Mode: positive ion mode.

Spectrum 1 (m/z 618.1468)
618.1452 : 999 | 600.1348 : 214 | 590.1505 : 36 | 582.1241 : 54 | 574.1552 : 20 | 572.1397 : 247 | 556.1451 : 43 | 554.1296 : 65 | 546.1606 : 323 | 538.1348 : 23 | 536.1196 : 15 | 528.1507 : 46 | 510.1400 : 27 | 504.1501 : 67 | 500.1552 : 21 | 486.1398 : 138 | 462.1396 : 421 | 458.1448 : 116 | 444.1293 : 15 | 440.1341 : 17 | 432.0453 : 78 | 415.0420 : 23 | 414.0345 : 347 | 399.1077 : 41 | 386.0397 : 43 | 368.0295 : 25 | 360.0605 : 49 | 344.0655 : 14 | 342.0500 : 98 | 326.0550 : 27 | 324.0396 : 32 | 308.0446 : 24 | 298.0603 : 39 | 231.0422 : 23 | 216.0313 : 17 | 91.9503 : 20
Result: Tentative formulas, best first: C20H34N3O15P2+ (100% of fragment height). Top candidate: [M+H]+ of C20H33N3O15P2. If C20H34N3O15P2+: fragments: 600.1348 C20H32N3O14P2+, 590.1505 C19H34N3O14P2+, 582.1241 C20H30N3O13P2+, 574.1552 C19H34N3O13P2+, 572.1397 C19H32N3O13P2+, 556.1451 C19H32N3O12P2+, 554.1296 C19H30N3O12P2+, 546.1606 C18H34N3O12P2+, 538.1348 C19H30N3O11P2+, 528.1507 C18H32N3O11P2+, 510.1400 C18H30N3O10P2+, 504.1501 C16H32N3O11P2+, 500.1552 C17H32N3O10P2+, 486.1398 C16H30N3O10P2+, 462.1396 C14H30N3O10P2+, 458.1448 C15H30N3O9P2+, 440.1341 C15H28N3O8P2+, 432.0453 C12H20NO12P2+, 414.0345 C12H18NO11P2+, 399.1077 C13H25N2O8P2+, 386.0397 C11H18NO10P2+, 368.0295 C11H16NO9P2+, 360.0605 C10H20NO9P2+, 342.0500 C10H18NO8P2+, 326.0550 C10H18NO7P2+, 324.0396 C10H16NO7P2+, 308.0446 C10H16NO6P2+, 231.0422 C9H12O5P+. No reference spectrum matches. tR 9 s.

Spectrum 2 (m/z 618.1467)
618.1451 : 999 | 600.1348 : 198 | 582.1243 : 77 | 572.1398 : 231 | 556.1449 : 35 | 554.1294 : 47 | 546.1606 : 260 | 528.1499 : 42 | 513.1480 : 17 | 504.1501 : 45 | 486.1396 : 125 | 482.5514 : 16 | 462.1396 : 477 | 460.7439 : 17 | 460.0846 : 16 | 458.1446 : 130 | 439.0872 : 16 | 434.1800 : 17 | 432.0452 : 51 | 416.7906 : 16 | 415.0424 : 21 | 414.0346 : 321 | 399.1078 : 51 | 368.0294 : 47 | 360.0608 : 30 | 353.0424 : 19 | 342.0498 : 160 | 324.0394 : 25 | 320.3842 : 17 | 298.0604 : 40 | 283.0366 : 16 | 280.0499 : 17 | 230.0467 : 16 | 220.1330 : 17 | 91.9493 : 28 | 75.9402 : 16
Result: Tentative formulas, best first: C20H34N3O15P2+ (97% of fragment height). Top candidate: [M+H]+ of C20H33N3O15P2. If C20H34N3O15P2+: main product ions: 600.1348 C20H32N3O14P2+, 582.1243 C20H30N3O13P2+, 572.1398 C19H32N3O13P2+, 556.1449 C19H32N3O12P2+, 554.1294 C19H30N3O12P2+, 546.1606 C18H34N3O12P2+, 528.1499 C18H32N3O11P2+, 504.1501 C16H32N3O11P2+, 486.1396 C16H30N3O10P2+, 462.1396 C14H30N3O10P2+, 458.1446 C15H30N3O9P2+, 432.0452 C12H20NO12P2+, 414.0346 C12H18NO11P2+, 399.1078 C13H25N2O8P2+, 368.0294 C11H16NO9P2+, 360.0608 C10H20NO9P2+, 342.0498 C10H18NO8P2+, 324.0394 C10H16NO7P2+. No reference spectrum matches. tR 17 s.

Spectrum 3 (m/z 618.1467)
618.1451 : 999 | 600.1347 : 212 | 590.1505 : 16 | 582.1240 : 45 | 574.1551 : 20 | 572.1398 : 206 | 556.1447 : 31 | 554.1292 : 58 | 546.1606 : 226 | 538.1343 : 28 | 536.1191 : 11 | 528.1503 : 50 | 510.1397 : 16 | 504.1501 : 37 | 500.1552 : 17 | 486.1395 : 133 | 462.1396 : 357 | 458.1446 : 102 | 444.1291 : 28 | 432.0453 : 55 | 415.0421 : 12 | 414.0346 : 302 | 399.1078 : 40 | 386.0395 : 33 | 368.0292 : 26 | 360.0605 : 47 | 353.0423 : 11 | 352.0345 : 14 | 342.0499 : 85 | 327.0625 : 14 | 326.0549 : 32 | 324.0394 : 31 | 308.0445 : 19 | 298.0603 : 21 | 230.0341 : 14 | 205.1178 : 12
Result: Tentative formulas, best first: C20H34N3O15P2+ (100% of fragment height). Top candidate: [M+H]+ of C20H33N3O15P2. If C20H34N3O15P2+: fragment formulas: 600.1347 C20H32N3O14P2+, 590.1505 C19H34N3O14P2+, 582.1240 C20H30N3O13P2+, 574.1551 C19H34N3O13P2+, 572.1398 C19H32N3O13P2+, 556.1447 C19H32N3O12P2+, 554.1292 C19H30N3O12P2+, 546.1606 C18H34N3O12P2+, 538.1343 C19H30N3O11P2+, 528.1503 C18H32N3O11P2+, 510.1397 C18H30N3O10P2+, 504.1501 C16H32N3O11P2+, 500.1552 C17H32N3O10P2+, 486.1395 C16H30N3O10P2+, 462.1396 C14H30N3O10P2+, 458.1446 C15H30N3O9P2+, 444.1291 C14H28N3O9P2+, 432.0453 C12H20NO12P2+, 414.0346 C12H18NO11P2+, 399.1078 C13H25N2O8P2+, 386.0395 C11H18NO10P2+, 368.0292 C11H16NO9P2+, 360.0605 C10H20NO9P2+, 342.0499 C10H18NO8P2+, 326.0549 C10H18NO7P2+, 324.0394 C10H16NO7P2+, 308.0445 C10H16NO6P2+. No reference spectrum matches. tR 24 s.

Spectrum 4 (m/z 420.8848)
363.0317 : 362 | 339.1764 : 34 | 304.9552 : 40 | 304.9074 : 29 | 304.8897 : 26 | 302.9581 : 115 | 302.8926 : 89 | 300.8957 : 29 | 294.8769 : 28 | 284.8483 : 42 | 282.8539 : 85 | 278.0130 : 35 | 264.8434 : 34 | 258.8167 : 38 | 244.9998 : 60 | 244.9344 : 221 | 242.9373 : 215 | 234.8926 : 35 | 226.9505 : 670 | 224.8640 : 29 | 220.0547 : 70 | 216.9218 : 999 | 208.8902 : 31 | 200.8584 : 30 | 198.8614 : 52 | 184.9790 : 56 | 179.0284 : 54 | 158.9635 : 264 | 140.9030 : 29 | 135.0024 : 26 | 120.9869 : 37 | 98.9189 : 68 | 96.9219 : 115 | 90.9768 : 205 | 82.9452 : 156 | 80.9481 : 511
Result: Reads as inorganic or metal-containing ion. (p = 0.65). tR 51 s.

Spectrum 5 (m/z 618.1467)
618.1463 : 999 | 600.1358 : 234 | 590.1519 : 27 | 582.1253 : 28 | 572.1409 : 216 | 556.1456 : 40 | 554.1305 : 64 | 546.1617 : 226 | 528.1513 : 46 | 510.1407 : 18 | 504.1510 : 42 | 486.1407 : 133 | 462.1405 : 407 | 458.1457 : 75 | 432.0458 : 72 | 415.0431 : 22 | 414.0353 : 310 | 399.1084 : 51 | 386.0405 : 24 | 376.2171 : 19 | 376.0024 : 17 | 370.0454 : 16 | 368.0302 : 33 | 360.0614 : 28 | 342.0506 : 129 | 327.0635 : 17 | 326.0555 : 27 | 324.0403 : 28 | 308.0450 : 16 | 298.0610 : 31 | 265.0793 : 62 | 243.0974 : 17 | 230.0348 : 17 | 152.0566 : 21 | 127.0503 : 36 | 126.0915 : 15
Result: Mass differences fit H2O to 600.1358, CH2O2 to 572.1409, CH2O2 + H2O to 554.1305. By mass alone: 127.0503 C5H7N2O2+. Tentative formulas, best first: C20H34N3O15P2+ (100% of fragment height). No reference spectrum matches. tR 95 s.

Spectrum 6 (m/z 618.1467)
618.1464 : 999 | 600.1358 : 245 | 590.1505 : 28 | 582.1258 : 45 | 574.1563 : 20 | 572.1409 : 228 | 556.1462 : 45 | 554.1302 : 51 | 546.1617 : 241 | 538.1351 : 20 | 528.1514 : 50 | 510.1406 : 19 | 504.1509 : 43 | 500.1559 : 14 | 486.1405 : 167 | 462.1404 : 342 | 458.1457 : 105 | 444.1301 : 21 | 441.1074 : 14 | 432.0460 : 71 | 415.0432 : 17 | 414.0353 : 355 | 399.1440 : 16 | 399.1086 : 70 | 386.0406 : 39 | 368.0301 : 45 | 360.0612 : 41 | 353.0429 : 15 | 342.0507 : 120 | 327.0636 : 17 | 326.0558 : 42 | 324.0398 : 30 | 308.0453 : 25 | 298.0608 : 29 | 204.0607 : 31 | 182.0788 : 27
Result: Mass differences fit H2O to 600.1358, 2 H2O to 582.1258, CH2O2 to 572.1409, CH2O2 + H2O to 554.1302. Tentative formulas, best first: C20H34N3O15P2+ (97% of fragment height). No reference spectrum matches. tR 115 s.

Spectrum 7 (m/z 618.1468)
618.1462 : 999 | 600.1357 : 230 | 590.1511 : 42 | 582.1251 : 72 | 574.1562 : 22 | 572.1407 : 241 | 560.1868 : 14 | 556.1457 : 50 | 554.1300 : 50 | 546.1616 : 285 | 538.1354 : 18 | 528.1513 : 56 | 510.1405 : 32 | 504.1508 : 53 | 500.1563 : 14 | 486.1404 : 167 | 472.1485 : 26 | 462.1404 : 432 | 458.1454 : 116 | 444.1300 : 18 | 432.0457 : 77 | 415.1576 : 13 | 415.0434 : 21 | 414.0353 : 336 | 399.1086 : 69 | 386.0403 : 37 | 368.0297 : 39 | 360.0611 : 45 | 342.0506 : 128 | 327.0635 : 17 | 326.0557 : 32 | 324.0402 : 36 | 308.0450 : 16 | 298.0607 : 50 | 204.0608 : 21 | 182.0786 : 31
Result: Mass differences fit H2O to 600.1357, 2 H2O to 582.1251, CH2O2 to 572.1407, CH2O2 + H2O to 554.1300. Tentative formulas, best first: C20H34N3O15P2+ (100% of fragment height). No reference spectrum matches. tR 121 s.

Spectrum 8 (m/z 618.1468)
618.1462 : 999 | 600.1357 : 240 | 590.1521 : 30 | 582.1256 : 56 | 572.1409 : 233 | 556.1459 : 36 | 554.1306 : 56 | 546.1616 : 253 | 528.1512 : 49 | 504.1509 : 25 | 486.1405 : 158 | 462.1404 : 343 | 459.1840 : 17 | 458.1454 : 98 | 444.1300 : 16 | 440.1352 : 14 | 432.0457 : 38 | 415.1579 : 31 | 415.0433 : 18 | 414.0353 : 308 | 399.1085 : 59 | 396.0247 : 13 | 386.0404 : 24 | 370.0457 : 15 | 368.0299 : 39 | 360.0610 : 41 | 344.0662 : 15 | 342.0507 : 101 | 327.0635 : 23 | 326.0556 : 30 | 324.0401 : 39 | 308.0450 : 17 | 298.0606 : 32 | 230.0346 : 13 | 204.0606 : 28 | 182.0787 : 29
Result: Mass differences fit H2O to 600.1357, 2 H2O to 582.1256, CH2O2 to 572.1409, CH2O2 + H2O to 554.1306. Tentative formulas, best first: C20H34N3O15P2+ (100% of fragment height). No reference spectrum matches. tR 127 s.

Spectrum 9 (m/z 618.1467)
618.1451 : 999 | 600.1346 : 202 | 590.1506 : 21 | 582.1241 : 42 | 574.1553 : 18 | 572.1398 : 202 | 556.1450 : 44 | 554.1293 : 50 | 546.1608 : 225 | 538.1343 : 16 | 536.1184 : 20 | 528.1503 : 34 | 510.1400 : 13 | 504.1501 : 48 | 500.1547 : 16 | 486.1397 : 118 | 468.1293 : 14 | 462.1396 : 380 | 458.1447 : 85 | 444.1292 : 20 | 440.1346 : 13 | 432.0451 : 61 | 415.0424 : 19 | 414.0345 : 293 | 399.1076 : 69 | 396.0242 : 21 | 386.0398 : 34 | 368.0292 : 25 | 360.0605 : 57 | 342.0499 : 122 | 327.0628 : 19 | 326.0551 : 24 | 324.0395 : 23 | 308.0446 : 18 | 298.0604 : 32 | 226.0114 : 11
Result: Tentative formulas, best first: C20H34N3O15P2+ (100% of fragment height). Top candidate: [M+H]+ of C20H33N3O15P2. If C20H34N3O15P2+: peaks explained: 600.1346 C20H32N3O14P2+, 590.1506 C19H34N3O14P2+, 582.1241 C20H30N3O13P2+, 574.1553 C19H34N3O13P2+, 572.1398 C19H32N3O13P2+, 556.1450 C19H32N3O12P2+, 554.1293 C19H30N3O12P2+, 546.1608 C18H34N3O12P2+, 538.1343 C19H30N3O11P2+, 536.1184 C19H28N3O11P2+, 528.1503 C18H32N3O11P2+, 504.1501 C16H32N3O11P2+, 500.1547 C17H32N3O10P2+, 486.1397 C16H30N3O10P2+, 462.1396 C14H30N3O10P2+, 458.1447 C15H30N3O9P2+, 444.1292 C14H28N3O9P2+, 432.0451 C12H20NO12P2+, 414.0345 C12H18NO11P2+, 399.1076 C13H25N2O8P2+, 396.0242 C12H16NO10P2+, 386.0398 C11H18NO10P2+, 368.0292 C11H16NO9P2+, 360.0605 C10H20NO9P2+, 342.0499 C10H18NO8P2+, 327.0628 C14H16O7P+, 326.0551 C10H18NO7P2+, 324.0395 C10H16NO7P2+, 308.0446 C10H16NO6P2+. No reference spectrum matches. tR 135 s.

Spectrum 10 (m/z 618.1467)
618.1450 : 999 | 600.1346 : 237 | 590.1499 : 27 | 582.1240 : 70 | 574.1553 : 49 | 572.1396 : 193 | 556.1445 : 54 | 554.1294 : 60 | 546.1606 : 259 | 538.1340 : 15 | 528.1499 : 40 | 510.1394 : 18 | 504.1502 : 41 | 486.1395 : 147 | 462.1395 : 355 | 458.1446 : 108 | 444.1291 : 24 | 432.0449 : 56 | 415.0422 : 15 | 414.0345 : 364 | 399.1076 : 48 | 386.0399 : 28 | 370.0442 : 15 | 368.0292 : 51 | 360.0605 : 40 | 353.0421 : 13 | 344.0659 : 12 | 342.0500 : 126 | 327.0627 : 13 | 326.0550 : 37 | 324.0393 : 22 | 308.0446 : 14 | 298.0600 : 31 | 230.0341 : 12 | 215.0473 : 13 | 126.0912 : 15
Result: Tentative formulas, best first: C20H34N3O15P2+ (100% of fragment height). Top candidate: [M+H]+ of C20H33N3O15P2. If C20H34N3O15P2+: main product ions: 600.1346 C20H32N3O14P2+, 590.1499 C19H34N3O14P2+, 582.1240 C20H30N3O13P2+, 574.1553 C19H34N3O13P2+, 572.1396 C19H32N3O13P2+, 554.1294 C19H30N3O12P2+, 546.1606 C18H34N3O12P2+, 538.1340 C19H30N3O11P2+, 528.1499 C18H32N3O11P2+, 510.1394 C18H30N3O10P2+, 504.1502 C16H32N3O11P2+, 486.1395 C16H30N3O10P2+, 462.1395 C14H30N3O10P2+, 458.1446 C15H30N3O9P2+, 444.1291 C14H28N3O9P2+, 432.0449 C12H20NO12P2+, 414.0345 C12H18NO11P2+, 399.1076 C13H25N2O8P2+, 386.0399 C11H18NO10P2+, 368.0292 C11H16NO9P2+, 360.0605 C10H20NO9P2+, 342.0500 C10H18NO8P2+, 326.0550 C10H18NO7P2+, 324.0393 C10H16NO7P2+, 298.0600 C9H18NO6P2+, 126.0912 C7H12NO+. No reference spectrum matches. tR 139 s.

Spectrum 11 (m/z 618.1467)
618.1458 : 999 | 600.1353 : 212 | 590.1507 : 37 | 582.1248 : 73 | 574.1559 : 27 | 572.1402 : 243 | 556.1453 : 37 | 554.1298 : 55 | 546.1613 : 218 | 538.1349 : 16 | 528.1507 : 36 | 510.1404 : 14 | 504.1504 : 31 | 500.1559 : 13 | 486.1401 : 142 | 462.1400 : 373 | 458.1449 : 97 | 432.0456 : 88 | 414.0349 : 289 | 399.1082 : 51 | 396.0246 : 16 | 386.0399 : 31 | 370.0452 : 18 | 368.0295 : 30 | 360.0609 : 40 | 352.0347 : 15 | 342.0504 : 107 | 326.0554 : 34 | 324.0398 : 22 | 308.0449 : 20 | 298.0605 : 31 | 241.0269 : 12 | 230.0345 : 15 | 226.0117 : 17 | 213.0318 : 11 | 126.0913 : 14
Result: Mass differences fit H2O to 600.1353, 2 H2O to 582.1248, CH2O2 to 572.1402, CH2O2 + H2O to 554.1298. Tentative formulas, best first: C20H34N3O15P2+ (100% of fragment height). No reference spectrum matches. tR 143 s.

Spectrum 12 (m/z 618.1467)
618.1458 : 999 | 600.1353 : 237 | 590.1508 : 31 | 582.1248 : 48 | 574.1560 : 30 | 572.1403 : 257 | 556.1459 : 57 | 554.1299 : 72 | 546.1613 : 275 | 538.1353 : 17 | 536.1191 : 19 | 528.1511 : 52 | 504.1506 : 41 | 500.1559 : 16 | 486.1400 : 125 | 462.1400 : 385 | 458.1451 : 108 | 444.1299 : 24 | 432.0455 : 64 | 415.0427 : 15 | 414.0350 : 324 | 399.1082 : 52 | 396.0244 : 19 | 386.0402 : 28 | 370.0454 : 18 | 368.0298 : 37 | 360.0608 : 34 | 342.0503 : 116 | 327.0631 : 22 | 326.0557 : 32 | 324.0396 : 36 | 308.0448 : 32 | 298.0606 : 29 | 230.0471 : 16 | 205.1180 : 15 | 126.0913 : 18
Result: Mass differences fit H2O to 600.1353, 2 H2O to 582.1248, CH2O2 to 572.1403, CH2O2 + H2O to 554.1299. Tentative formulas, best first: C20H34N3O15P2+ (100% of fragment height). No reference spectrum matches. tR 147 s.

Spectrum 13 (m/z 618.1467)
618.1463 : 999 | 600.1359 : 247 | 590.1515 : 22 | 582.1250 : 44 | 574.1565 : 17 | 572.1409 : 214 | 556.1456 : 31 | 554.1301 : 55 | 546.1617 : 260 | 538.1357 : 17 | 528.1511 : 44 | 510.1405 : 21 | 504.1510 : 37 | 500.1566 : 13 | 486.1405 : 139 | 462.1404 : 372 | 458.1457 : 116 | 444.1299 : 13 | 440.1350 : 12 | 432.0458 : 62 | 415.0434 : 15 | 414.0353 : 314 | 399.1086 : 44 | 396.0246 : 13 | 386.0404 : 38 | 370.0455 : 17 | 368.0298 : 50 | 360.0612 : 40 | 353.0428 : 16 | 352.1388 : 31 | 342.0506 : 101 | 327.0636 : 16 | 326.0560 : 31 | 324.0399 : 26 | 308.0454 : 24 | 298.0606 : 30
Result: Mass differences fit H2O to 600.1359, 2 H2O to 582.1250, CH2O2 to 572.1409, CH2O2 + H2O to 554.1301. Tentative formulas, best first: C20H34N3O15P2+ (100% of fragment height). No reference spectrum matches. tR 156 s.

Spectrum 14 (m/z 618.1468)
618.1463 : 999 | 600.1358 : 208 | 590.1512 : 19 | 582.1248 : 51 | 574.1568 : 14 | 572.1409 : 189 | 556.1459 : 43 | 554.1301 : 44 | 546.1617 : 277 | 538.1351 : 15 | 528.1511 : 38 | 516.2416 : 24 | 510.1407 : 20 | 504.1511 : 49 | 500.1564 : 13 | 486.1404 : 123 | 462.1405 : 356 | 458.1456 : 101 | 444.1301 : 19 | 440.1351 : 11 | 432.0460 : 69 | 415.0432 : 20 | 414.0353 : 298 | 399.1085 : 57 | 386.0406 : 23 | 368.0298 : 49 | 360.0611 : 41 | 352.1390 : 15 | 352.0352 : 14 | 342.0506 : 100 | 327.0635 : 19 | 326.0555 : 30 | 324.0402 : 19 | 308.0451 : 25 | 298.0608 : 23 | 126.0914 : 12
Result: Mass differences fit H2O to 600.1358, 2 H2O to 582.1248, CH2O2 to 572.1409, CH2O2 + H2O to 554.1301. Tentative formulas, best first: C20H34N3O15P2+ (97% of fragment height). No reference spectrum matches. tR 160 s.

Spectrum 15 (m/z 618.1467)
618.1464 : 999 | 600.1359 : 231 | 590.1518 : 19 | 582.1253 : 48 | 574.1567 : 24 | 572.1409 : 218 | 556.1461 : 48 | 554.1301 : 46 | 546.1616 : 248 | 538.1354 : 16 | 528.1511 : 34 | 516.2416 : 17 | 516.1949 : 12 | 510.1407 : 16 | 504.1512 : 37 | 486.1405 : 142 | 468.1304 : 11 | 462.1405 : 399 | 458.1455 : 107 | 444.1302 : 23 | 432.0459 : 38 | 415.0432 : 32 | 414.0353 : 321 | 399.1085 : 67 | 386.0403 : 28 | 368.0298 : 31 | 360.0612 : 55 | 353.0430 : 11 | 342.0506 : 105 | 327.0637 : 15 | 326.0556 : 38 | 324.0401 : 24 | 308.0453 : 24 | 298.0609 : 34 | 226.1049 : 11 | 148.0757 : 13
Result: Mass differences fit H2O to 600.1359, 2 H2O to 582.1253, CH2O2 to 572.1409, CH2O2 + H2O to 554.1301. Tentative formulas, best first: C20H34N3O15P2+ (100% of fragment height). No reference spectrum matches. tR 164 s.

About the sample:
Species: Cyanobacteria
Instrument: Q Exactive
Preparation in this study: Crude extract, SPE fractions and purified compound analysed by UHR-MS/MS on a Q Exactive at 140k resolution.
Sample metadata: method: Q Exactive, 140k resolution
Study: MS/MS screening of Rivulariapeptolide Extracts
